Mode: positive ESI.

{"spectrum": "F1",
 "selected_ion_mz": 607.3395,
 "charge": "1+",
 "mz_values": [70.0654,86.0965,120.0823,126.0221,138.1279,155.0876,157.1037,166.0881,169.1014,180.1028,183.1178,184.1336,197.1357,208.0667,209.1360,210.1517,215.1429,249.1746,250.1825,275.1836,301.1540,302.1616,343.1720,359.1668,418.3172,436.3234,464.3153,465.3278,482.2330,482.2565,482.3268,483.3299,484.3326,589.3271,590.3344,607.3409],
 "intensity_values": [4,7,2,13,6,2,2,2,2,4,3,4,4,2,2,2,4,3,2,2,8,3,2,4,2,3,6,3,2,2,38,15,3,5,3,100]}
Neutral losses: H2O to 589.3271. Small ions: 138.1279 C9H16N+, 86.0965 C5H12N+, 70.0654 C4H8N+. Commonly read as 86.0965 (leucine or isoleucine immonium), though other structures fit. Tentative formulas, best first: C32H51N2O7S+ (100% of fragment height). Elutes at 3.3 min.

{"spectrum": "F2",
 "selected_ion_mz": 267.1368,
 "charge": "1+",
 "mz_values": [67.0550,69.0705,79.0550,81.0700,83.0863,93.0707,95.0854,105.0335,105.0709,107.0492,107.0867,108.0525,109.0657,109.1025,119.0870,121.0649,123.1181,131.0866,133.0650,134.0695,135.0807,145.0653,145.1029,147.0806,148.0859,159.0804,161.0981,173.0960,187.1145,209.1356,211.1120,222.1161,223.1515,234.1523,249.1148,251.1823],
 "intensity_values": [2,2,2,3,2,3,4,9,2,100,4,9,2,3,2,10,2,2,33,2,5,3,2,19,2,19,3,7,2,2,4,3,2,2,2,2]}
Likely formula C18H18O2 ([M+H]+, ion C18H19O2+). Elutes at 3.3 min.
Peaks:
  m/z 105.0335 C7H5O+
  m/z 107.0492 C7H7O+
  m/z 121.0649 C8H9O+
  m/z 133.0650 C9H9O+
  m/z 135.0807 C9H11O+
  m/z 147.0806 C10H11O+
  m/z 159.0804 C11H11O+
  m/z 173.0960 C12H13O+ loss of C6H6O
Ranked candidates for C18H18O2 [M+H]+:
  4b,5,6,10b,11,12-hexahydrochrysene-2,8-diol, Oc1ccc2c(c1)CCC1c3ccc(O)cc3CCC21: 0.08
  Oc1ccc2c(c1)CCC1(C2)Cc2ccc(O)cc2C1: 0.05
  Oc1ccc2c(c1)CC1(CC2)Cc2ccc(O)cc2C1: 0.04
  not listed: 0.83

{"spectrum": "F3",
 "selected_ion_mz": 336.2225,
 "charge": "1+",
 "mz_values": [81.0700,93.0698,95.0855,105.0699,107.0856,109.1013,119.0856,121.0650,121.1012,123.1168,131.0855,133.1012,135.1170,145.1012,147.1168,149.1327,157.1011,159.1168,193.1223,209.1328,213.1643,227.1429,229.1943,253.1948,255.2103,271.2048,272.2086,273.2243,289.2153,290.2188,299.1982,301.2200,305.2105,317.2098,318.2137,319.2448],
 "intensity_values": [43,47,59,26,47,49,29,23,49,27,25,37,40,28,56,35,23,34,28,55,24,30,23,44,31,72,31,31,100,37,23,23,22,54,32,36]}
Ion formula probably C20H31O4+. The selected precursor is its M+1 isotope peak. Elutes at 3.4 min.

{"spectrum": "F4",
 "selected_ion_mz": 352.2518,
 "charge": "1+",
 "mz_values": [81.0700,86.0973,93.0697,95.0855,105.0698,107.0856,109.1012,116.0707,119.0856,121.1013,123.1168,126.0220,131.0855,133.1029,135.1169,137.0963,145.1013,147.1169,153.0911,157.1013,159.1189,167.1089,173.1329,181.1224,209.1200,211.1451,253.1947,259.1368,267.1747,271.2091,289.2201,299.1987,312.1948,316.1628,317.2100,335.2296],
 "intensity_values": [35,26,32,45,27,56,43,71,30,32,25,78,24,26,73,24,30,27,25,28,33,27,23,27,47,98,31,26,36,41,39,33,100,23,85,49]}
Small ions: 173.1329 C13H17+, 147.1169 C11H15+, 145.1013 C11H13+, 135.1169 C10H15+, 131.0855 C10H11+, 123.1168 C9H15+, 121.1013 C9H13+, 119.0856 C9H11+, 116.0707 C5H10NO2+, 109.1012 C8H13+, 107.0856 C8H11+, 105.0698 C8H9+, 95.0855 C7H11+, 93.0697 C7H9+, 86.0973 C5H12N+, 81.0700 C6H9+. Commonly read as 86.0973 (leucine or isoleucine immonium), though other structures fit. Elutes at 3.3 min.

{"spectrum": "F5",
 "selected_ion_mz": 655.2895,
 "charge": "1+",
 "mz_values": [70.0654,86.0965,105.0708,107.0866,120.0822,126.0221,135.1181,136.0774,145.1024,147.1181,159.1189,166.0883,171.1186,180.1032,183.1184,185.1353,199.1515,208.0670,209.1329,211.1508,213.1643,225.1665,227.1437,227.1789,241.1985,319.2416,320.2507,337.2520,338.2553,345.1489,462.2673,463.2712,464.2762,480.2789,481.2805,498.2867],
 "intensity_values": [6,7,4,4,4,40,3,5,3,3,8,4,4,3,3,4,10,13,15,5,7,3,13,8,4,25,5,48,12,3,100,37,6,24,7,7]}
Likely formula C28H47NO11S2 ([M+NH4]+, ion C28H51N2O11S2+). Elutes at 3.4 min.
Peaks:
  m/z 70.0654 C4H8N+
  m/z 86.0965 C5H12N+
  m/z 126.0221 C2H8NO3S+
  m/z 159.1189 C9H19S+
  m/z 185.1353 C11H21S+
  m/z 199.1515 C12H23S+
  m/z 211.1508 C13H23S+
  m/z 213.1643 C16H21+
  m/z 227.1437 C16H19O+
  m/z 227.1789 C17H23+
  m/z 241.1985 C15H29S+
  m/z 498.2867 C26H44NO6S+

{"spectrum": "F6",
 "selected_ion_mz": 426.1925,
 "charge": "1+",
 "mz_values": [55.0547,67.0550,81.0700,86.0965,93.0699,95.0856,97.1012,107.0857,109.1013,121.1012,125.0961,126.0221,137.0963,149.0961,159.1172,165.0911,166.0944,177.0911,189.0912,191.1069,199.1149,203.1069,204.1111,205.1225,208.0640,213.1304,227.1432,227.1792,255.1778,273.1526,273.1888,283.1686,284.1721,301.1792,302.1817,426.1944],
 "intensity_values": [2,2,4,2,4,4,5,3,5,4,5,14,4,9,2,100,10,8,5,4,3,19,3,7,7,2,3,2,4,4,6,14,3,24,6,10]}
Likely formula C21H31NO6S ([M+H]+, ion C21H32NO6S+). Elutes at 3.4 min.
Peaks:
  m/z 97.1012 C7H13+
  m/z 109.1013 C8H13+
  m/z 121.1012 C9H13+
  m/z 125.0961 C8H13O+
  m/z 126.0221 C2H8NO3S+
  m/z 137.0963 C9H13O+
  m/z 149.0961 C10H13O+
  m/z 165.0911 C10H13O2+
  m/z 177.0911 C11H13O2+
  m/z 189.0912 C12H13O2+
  m/z 191.1069 C12H15O2+
  m/z 203.1069 C13H15O2+
  m/z 205.1225 C13H17O2+
  m/z 208.0640 C7H14NO4S+
  m/z 255.1778 C15H27OS+
  m/z 273.1526 C14H25O3S+
  m/z 273.1888 C15H29O2S+
  m/z 283.1686 C19H23O2+
  m/z 301.1792 C19H25O3+
  m/z 426.1944 precursor

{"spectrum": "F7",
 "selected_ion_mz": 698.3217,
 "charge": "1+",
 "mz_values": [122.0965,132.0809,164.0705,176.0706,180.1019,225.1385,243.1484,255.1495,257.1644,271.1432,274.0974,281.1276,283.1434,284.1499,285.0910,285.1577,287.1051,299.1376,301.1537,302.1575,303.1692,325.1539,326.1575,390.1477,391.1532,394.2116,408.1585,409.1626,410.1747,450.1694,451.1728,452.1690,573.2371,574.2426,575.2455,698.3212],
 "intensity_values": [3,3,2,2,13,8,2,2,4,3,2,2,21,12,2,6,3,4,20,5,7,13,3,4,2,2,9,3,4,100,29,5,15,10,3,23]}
Likely formula C35H47N5O8S ([M+H]+, ion C35H48N5O8S+). Elutes at 3.2 min.
Peaks:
  m/z 180.1019 C10H14NO2+
  m/z 257.1644 C16H21N2O+
  m/z 303.1692 C17H23N2O3+
  m/z 452.1690 C25H26NO7+
  m/z 573.2371 C28H37N4O7S+
  m/z 698.3212 precursor

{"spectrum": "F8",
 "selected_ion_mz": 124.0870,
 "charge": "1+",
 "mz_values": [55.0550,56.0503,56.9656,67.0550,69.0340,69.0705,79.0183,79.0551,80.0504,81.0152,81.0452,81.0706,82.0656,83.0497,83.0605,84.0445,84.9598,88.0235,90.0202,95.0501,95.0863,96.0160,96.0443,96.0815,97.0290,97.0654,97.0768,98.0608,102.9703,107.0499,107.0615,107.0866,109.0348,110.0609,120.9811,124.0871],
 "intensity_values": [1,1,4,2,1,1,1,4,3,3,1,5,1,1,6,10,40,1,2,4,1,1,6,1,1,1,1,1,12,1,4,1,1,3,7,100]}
Ion formula probably C6H10N3+. Elutes at 3.4 min.

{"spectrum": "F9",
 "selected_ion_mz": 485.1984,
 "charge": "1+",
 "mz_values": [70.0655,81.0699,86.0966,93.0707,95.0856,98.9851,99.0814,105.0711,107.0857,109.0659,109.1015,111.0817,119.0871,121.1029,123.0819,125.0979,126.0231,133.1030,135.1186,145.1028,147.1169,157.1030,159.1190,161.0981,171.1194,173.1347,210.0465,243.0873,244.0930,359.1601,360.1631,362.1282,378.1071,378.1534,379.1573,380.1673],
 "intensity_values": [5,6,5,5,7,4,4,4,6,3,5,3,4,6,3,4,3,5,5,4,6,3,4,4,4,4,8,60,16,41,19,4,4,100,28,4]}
Small ions: 147.1169 C11H15+, 109.1015 C8H13+, 107.0857 C8H11+, 95.0856 C7H11+, 86.0966 C5H12N+, 81.0699 C6H9+, 70.0655 C4H8N+. Elutes at 3.3 min.

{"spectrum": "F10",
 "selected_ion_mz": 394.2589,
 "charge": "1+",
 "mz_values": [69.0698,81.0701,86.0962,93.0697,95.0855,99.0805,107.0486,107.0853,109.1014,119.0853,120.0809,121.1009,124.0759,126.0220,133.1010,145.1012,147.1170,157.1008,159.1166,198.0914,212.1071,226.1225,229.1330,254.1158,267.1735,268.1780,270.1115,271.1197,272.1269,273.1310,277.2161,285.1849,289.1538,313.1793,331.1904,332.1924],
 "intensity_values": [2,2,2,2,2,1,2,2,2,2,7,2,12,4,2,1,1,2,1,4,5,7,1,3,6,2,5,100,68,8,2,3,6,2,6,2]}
Likely formula C22H32O5 ([M+NH4]+, ion C22H36NO5+). Some main peaks are unassigned, so the spectrum may be mixed. Elutes at 3.3 min.

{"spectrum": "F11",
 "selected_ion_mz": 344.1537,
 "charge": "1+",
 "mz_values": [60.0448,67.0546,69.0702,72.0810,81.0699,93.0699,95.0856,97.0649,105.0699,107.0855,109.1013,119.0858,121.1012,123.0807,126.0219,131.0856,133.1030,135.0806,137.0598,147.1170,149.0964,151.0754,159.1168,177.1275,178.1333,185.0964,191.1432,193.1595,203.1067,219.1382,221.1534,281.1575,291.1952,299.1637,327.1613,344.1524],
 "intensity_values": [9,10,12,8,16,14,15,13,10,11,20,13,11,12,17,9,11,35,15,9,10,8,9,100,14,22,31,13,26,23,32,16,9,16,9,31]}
Ion formula probably C16H26NO5S+. This scan alone may not settle the call. Elutes at 3.2 min.
Peaks:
  m/z 60.0448 C2H6NO+
  m/z 67.0546 C5H7+
  m/z 69.0702 C5H9+
  m/z 72.0810 C4H10N+
  m/z 81.0699 C6H9+
  m/z 93.0699 C7H9+
  m/z 95.0856 C7H11+
  m/z 97.0649 C6H9O+
  m/z 105.0699 C8H9+
  m/z 107.0855 C8H11+
  m/z 109.1013 C8H13+
  m/z 119.0858 C9H11+
  m/z 121.1012 C9H13+
  m/z 123.0807 C8H11O+
  m/z 126.0219 C2H8NO3S+
  m/z 131.0856 C10H11+
  m/z 135.0806 C9H11O+
  m/z 137.0598 C8H9O2+
  m/z 147.1170 C11H15+
  m/z 149.0964 C10H13O+
  m/z 151.0754 C9H11O2+
  m/z 159.1168 C12H15+
  m/z 177.1275 C12H17O+
  m/z 185.0964 C13H13O+
  m/z 191.1432 C13H19O+
  m/z 193.1595 C13H21O+
  m/z 203.1067 C13H15O2+
  m/z 219.1382 C14H19O2+
  m/z 221.1534 C14H21O2+
  m/z 344.1524 precursor

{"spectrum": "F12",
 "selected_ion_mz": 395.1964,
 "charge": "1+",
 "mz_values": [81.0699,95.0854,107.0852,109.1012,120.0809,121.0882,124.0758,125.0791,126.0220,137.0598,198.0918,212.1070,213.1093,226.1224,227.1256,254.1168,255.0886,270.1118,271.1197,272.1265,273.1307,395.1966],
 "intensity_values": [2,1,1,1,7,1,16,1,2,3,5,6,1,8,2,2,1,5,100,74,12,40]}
Ion formula probably C23H27N2O4+. Elutes at 3.2 min.
Peaks:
  m/z 120.0809 C8H10N+
  m/z 124.0758 C7H10NO+
  m/z 198.0918 C13H12NO+
  m/z 212.1070 C14H14NO+
  m/z 226.1224 C15H16NO+
  m/z 270.1118 C16H16NO3+
  m/z 272.1265 C16H18NO3+
  m/z 395.1966 precursor

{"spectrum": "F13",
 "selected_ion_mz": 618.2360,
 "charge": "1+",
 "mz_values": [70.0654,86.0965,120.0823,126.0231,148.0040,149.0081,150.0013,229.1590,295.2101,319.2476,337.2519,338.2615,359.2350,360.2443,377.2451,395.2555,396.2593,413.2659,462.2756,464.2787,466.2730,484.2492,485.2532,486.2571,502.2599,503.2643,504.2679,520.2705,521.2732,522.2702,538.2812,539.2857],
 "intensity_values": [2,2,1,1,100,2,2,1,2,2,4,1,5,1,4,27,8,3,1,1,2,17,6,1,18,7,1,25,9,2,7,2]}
[M+Na]+ of C26H45NO10S2; a weak lead is 3-Sulfocholyltaurine, CC(CCC(=O)NCCS(=O)(=O)O)C1CCC2C3C(O)CC4CC(OS(=O)(=O)O)CCC4(C)C3CC(O)C12C or something close to it. Class: Steroids and steroid derivatives. Elutes at 3.3 min.
Peaks:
  m/z 520.2705 C26H43NNaO6S+ loss of H2O4S
  m/z 538.2812 C26H45NNaO7S+ loss of SO3
Ranked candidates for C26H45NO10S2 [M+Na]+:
  3-Sulfocholyltaurine, CC(CCC(=O)NCCS(=O)(=O)O)C1CCC2C3C(O)CC4CC(OS(=O)(=O)O)CCC4(C)C3CC(O)C12C: 0.14
  CC(CCC(=O)NCCS(=O)(=O)O)C1CCC2C3C(OS(=O)(=O)O)CC4CC(O)CCC4(C)C3CC(O)C12C: 0.09
  CC(CCC(=O)NCCS(=O)(=O)O)C1CCC2C3C(OS(=O)(=O)O)C(O)C4CC(O)CCC4(C)C3CCC12C: 0.07
  not listed: 0.70

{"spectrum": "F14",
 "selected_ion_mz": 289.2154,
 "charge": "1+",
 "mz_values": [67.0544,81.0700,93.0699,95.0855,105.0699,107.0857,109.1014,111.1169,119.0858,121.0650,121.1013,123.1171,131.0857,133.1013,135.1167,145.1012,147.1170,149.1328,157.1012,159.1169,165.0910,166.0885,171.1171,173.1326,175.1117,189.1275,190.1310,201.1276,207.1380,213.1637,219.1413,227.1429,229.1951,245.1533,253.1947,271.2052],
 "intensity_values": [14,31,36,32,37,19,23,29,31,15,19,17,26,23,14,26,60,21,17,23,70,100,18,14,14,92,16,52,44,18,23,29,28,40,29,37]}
Ion formula probably C19H29O2+. This scan alone may not settle the call. Elutes at 3.3 min.
Peaks:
  m/z 67.0544 C5H7+
  m/z 81.0700 C6H9+
  m/z 93.0699 C7H9+
  m/z 95.0855 C7H11+
  m/z 105.0699 C8H9+
  m/z 107.0857 C8H11+
  m/z 109.1014 C8H13+
  m/z 111.1169 C8H15+
  m/z 119.0858 C9H11+
  m/z 121.0650 C8H9O+
  m/z 121.1013 C9H13+
  m/z 123.1171 C9H15+
  m/z 131.0857 C10H11+
  m/z 133.1013 C10H13+
  m/z 135.1167 C10H15+
  m/z 145.1012 C11H13+
  m/z 147.1170 C11H15+
  m/z 149.1328 C11H17+
  m/z 157.1012 C12H13+
  m/z 159.1169 C12H15+
  m/z 165.0910 C10H13O2+
  m/z 171.1171 C13H15+
  m/z 173.1326 C13H17+
  m/z 175.1117 C12H15O+
  m/z 189.1275 C13H17O+
  m/z 201.1276 C14H17O+ loss of C5H12O
  m/z 207.1380 C13H19O2+ loss of C6H10
  m/z 213.1637 C16H21+ loss of C3H8O2
  m/z 227.1429 C16H19O+ loss of C3H10O
  m/z 229.1951 C17H25+ loss of C2H4O2
  m/z 245.1533 C16H21O2+ loss of C3H8
  m/z 253.1947 C19H25+ loss of 2 H2O
  m/z 271.2052 C19H27O+ loss of H2O

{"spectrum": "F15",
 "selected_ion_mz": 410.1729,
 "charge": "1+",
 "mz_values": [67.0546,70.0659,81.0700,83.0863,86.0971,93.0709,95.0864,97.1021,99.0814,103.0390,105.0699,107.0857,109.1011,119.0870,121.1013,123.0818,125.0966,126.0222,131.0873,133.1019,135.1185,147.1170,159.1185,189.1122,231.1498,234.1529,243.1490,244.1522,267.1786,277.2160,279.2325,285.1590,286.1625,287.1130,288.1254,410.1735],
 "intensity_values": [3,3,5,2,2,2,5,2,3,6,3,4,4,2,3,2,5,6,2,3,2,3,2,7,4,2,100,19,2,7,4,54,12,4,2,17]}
Ion formula probably C19H28N3O5S+. Elutes at 3.2 min.
Peaks:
  m/z 81.0700 C6H9+
  m/z 95.0864 C7H11+
  m/z 103.0390 C4H7O3+
  m/z 107.0857 C8H11+
  m/z 109.1011 C8H13+
  m/z 125.0966 C8H13O+
  m/z 126.0222 C2H8NO3S+
  m/z 189.1122 C9H17O4+
  m/z 231.1498 C14H19N2O+
  m/z 243.1490 C15H19N2O+
  m/z 285.1590 C17H21N2O2+
  m/z 410.1735 precursor

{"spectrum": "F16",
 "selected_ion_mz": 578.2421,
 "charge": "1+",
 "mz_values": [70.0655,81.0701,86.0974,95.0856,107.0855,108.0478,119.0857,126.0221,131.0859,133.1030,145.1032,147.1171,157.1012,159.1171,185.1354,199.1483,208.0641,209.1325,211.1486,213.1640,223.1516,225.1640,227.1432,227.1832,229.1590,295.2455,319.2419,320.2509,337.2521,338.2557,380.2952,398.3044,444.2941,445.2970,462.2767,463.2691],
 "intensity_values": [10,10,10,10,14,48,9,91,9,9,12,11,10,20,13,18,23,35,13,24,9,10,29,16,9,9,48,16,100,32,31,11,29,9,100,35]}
Ion formula probably C26H44NO9S2+. This ion alone may not settle the call. Elutes at 3.4 min.
Peaks:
  m/z 70.0655 C4H8N+
  m/z 81.0701 C6H9+
  m/z 86.0974 C5H12N+
  m/z 95.0856 C7H11+
  m/z 107.0855 C8H11+
  m/z 108.0478 C3H10NOS+
  m/z 119.0857 C9H11+
  m/z 126.0221 C2H8NO3S+
  m/z 131.0859 C10H11+
  m/z 147.1171 C11H15+
  m/z 157.1012 C12H13+
  m/z 159.1171 C12H15+
  m/z 185.1354 C11H21S+
  m/z 199.1483 C15H19+
  m/z 208.0641 C7H14NO4S+
  m/z 209.1325 C16H17+
  m/z 211.1486 C16H19+
  m/z 213.1640 C16H21+
  m/z 223.1516 C14H23S+
  m/z 225.1640 C17H21+
  m/z 227.1432 C16H19O+
  m/z 227.1832 C14H27S+
  m/z 229.1590 C16H21O+
  m/z 295.2455 C19H35S+
  m/z 319.2419 C24H31+
  m/z 337.2521 C24H33O+
  m/z 380.2952 C23H42NOS+
  m/z 444.2941 C23H42NO7+

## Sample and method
Species: Mus musculus
Instrument: Q-Exactive
Preparation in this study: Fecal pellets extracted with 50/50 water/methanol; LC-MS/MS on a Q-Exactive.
Sample metadata: extract: 50/50 water/methanol; latitude and longitude as deposited: 32.84 N, 117.26 W; time: collection 12; medium: high-fat diet; material: feces; cage: 1; treatment: intermittent hypoxia (IHH); setting: In chamber; dose: 8 weeks; genotype: LDLR knockout
Title: Mouse Fecal Metabolites
